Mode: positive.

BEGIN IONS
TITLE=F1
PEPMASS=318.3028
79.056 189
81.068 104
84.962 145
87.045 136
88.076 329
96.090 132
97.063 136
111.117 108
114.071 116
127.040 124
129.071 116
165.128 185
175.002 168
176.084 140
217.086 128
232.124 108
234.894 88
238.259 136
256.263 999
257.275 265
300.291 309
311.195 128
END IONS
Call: Precursor loses H2O to 300.291. By mass alone: 111.117 C8H15+, 88.076 C4H10NO+. No confident formula. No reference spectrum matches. Retention time: 3.8 min.

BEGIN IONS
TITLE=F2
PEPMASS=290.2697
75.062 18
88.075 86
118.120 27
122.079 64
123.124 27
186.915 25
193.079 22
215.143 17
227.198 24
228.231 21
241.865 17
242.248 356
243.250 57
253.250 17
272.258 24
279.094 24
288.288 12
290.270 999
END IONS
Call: Composition C16H36NO3+; not identified further. A better scan would help confirm this. Retention time: 3.9 min.
Candidates for C16H32O3 [M+NH4]+, with the chance of each: 9% 16-hydroxypalmitic acid, O=C(O)CCCCCCCCCCCCCCCO; 4% hydroxyhexadecanoate, CCCCCCCCCCCCCCC(O)C(=O)O; 87% other
Annotated peaks: 290.270: C16H36NO3+ (precursor); 272.258: C16H34NO2+; 242.248: C15H32NO+; 228.231: C14H30NO+; 88.075: C4H10NO+

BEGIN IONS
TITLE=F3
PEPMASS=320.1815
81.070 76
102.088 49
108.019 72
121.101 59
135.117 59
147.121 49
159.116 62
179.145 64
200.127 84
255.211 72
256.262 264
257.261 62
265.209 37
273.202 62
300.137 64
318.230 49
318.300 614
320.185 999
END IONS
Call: By mass alone: 135.117 C10H15+, 121.101 C9H13+, 108.019 C4H2N3O+, 81.070 C6H9+. No confident formula. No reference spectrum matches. Retention time: 3.8 min.

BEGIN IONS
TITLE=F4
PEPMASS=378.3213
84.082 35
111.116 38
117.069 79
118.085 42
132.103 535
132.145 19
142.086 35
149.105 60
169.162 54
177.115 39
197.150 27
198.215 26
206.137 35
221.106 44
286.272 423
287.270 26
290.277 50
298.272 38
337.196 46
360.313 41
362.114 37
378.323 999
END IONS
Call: By mass alone: 142.086 C7H12NO2+, 111.116 C8H15+. No confident formula. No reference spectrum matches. Retention time: 3.8 min.

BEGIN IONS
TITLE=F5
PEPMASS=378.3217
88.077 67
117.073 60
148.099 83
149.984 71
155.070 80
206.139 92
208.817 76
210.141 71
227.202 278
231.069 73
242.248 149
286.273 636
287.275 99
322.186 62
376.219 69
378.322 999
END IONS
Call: Best ion formula, uncertain: C20H44NO5+. Another ion of the same compound would help confirm this. Retention time: 3.8 min.
Annotated peaks: 378.322: C20H44NO5+ (precursor); 286.273: C17H36NO2+; 242.248: C15H32NO+; 206.139: C9H20NO4+; 155.070: C8H11O3+

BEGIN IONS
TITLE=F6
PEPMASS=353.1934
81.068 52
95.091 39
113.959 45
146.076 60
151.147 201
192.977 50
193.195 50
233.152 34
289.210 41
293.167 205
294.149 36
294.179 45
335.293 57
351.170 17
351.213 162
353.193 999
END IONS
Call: Best ion formula, uncertain: C17H30NaO6+. A better scan would help confirm this. Retention time: 3.9 min.

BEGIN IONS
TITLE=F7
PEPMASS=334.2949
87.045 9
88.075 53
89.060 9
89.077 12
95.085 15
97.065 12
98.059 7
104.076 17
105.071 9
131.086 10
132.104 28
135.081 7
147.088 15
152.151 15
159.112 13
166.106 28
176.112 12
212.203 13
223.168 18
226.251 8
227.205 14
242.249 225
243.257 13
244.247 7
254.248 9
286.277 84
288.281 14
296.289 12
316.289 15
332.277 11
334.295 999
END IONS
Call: Best ion formula, uncertain: C18H40NO4+. A better scan would help confirm this. Retention time: 3.9 min.

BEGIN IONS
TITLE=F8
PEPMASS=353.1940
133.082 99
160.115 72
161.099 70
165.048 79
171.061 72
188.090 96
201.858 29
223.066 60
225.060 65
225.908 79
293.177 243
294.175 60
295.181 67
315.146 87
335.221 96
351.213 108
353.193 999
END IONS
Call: Best ion formula, uncertain: C17H30NaO6+. A better scan would help confirm this. Retention time: 3.9 min.

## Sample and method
Organism: Homo sapiens
Instrument: maXis
Preparation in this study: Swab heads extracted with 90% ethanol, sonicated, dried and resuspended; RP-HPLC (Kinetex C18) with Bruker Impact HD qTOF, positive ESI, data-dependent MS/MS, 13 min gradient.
Sample: method: RP C18 LC-MS/MS positive, maXis qTOF; material: feces (swab extract); extract: 90% ethanol
Title: AMG 500 antibiotics 09222016
Tags: Fecal, American Gut, antibiotic
